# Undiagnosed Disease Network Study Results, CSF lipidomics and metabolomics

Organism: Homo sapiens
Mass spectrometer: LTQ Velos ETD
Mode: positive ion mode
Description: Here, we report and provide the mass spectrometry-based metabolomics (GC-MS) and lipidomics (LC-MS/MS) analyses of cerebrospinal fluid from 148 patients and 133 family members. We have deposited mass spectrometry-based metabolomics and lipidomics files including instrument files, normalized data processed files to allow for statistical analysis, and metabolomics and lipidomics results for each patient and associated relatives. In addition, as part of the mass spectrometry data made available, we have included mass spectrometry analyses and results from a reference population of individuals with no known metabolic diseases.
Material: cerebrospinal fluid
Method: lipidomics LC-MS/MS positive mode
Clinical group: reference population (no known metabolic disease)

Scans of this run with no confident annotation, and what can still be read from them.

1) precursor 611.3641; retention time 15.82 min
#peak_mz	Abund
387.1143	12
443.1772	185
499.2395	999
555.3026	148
Tentative composition C40H52O3P+. Estimated probability 0.66.
Fragment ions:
  443.1772: C28H28O3P+
  499.2395: C32H36O3P+
  555.3026: C36H44O3P+ loss of C4H8
Chance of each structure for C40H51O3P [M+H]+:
  10% CC(C)(C)c1ccc(OP(Oc2ccc(-c3ccccc3)cc2)Oc2ccc(C(C)(C)C)cc2C(C)(C)C)c(C(C)(C)C)c1 (in silico)
  90% none of these

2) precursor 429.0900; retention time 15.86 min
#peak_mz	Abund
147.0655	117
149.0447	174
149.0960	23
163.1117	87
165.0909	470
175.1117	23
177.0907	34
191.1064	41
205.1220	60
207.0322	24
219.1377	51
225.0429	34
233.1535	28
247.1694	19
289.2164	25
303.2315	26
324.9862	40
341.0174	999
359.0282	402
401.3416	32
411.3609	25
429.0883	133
Likely siloxane background ion. Estimated probability 0.95.

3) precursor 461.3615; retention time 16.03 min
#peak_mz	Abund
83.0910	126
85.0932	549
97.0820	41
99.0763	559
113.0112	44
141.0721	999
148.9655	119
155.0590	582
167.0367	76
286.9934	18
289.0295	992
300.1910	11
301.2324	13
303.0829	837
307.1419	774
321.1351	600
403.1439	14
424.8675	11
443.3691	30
Composition C29H49O4+; not identified further. This scan alone may not settle the call. Much of the strong signal is not assigned to this ion.

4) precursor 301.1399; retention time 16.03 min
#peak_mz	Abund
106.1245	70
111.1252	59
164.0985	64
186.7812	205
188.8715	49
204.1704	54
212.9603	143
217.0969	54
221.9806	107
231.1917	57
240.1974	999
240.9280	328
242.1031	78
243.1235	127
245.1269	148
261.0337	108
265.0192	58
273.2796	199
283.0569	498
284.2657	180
Composition C16H22NaO4+; not identified further. This ion alone may not settle the call.

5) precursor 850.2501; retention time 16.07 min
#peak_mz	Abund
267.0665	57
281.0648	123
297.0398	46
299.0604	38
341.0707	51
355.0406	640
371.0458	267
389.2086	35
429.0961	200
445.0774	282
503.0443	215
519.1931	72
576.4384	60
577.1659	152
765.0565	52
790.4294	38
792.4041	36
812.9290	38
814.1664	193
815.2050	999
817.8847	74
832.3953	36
Likely siloxane background ion. This scan alone may not settle the call. Estimated probability 0.93.

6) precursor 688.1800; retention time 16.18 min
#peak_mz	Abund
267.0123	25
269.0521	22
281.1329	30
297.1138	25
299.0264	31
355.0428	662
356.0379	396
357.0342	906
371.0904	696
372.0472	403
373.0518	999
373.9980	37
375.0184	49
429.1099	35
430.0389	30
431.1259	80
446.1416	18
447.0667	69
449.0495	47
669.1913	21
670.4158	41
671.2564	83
Likely siloxane background ion. This scan alone may not settle the call. Estimated probability 0.93.

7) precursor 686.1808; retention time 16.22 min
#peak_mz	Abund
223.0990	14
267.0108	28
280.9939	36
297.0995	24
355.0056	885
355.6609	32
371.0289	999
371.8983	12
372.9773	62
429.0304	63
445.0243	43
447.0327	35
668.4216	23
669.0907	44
Likely siloxane background ion. This scan alone may not settle the call. Estimated probability 0.93.

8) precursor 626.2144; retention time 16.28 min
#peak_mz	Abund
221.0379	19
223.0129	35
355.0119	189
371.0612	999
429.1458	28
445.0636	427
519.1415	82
Likely siloxane background ion. This scan alone may not settle the call. Estimated probability 0.93.
